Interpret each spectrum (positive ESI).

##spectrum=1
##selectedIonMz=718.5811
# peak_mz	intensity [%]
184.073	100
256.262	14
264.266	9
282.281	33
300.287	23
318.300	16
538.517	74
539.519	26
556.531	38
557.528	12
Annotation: Losses from the precursor: C6H10O5 to 556.531, C6H12O6 to 538.517. Observed at 629 s.

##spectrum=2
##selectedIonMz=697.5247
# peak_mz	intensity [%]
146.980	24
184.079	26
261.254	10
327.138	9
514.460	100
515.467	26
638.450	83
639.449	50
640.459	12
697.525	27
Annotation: Probably SM 32:1;O2, C37H75N2O6P, as [M+Na]+. Confidence 0.75. Observed at 639 s.

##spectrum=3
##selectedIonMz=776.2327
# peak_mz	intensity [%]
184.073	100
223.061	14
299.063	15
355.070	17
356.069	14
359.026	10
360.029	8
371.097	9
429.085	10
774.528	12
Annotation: Likely siloxane background ion. A better scan would help confirm this. Confidence 0.93. Observed at 642 s.

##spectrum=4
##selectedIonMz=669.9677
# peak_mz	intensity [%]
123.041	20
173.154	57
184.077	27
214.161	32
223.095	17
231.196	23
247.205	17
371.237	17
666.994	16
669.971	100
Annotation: Unassigned. Observed at 644 s.

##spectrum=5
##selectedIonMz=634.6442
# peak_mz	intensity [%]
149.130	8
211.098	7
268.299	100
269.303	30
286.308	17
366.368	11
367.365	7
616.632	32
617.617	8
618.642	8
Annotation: Best ion formula, uncertain: C42H84NO2+. A better scan would help confirm this. Confidence 0.89. Observed at 652 s.

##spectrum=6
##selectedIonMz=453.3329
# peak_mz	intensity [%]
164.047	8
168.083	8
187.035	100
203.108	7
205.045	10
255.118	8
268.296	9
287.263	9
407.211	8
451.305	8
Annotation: Best ion formula, uncertain: C28H46NaO3+. This ion alone may not settle the call. Observed at 657 s.

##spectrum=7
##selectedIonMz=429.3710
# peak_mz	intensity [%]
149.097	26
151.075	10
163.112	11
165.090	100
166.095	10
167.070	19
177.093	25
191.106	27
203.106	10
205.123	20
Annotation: Fragments: 205.123 C13H17O2+, 165.090 C10H13O2+, 163.112 C11H15O+, 149.097 C10H13O+. Best ion formula, uncertain: C29H49O2+. Confidence 0.58. Observed at 659 s.
Ranked candidates: Cc1c(C)c2c(c(C)c1O)C=CC(C)(CCCC(C)CCCC(C)CCCC(C)C)O2 as [M+H]+ 0.30; Tocopherylquinone, CC1=C(C)C(=O)C(CCC(C)(O)CCCC(C)CCCC(C)CCCC(C)C)=C(C)C1=O as [M+H-H2O]+ 0.07; not listed 0.63

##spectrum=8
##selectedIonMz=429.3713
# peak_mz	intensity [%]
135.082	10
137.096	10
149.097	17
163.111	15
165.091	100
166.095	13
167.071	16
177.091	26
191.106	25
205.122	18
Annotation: Best ion formula, uncertain: C29H49O2+. Confidence 0.58. Observed at 660 s.
Ranked candidates: Cc1c(C)c2c(c(C)c1O)C=CC(C)(CCCC(C)CCCC(C)CCCC(C)C)O2 as [M+H]+ 0.30; Tocopherylquinone, CC1=C(C)C(=O)C(CCC(C)(O)CCCC(C)CCCC(C)CCCC(C)C)=C(C)C1=O as [M+H-H2O]+ 0.07; not listed 0.63

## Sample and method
Organism or sample type: Homo sapiens
Mass spectrometer: maXis
Material: sputum
Method: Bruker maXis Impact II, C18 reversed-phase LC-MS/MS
Clinical group: cystic fibrosis
Extract: ethyl acetate and methanol
Project: Longitudinal CF Sputum Samples
